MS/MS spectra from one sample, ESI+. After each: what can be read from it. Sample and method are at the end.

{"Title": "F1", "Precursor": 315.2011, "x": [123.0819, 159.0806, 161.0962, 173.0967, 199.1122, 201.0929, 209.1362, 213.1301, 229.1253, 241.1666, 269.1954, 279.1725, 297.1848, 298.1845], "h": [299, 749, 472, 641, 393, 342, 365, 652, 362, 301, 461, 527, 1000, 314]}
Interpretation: Precursor loses CH2O2 to 269.1954. Low-mass fragments fit 123.0819 C8H11O+. Elutes at 12.2 min.

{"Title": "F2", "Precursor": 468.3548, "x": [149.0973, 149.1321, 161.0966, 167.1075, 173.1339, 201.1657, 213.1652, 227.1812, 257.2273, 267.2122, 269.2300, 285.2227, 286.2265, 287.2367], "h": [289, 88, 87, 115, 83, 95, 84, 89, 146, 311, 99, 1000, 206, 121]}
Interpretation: Unassigned. Elutes at 12.3 min.

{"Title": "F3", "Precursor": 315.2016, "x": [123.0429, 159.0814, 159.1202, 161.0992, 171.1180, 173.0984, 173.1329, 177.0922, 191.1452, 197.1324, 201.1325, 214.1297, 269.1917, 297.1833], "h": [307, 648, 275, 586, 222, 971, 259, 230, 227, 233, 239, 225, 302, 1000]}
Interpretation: Unknown. Elutes at 12.2 min.

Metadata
Organism: Euphorbia myrsinites
Instrument: Maxis II q-TOF
Preparation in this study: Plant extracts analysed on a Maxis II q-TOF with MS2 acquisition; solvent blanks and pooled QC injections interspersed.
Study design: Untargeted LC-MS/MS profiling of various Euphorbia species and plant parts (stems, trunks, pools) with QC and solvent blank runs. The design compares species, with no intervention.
Sample: material: stem
Project: Various plant parts
MassIVE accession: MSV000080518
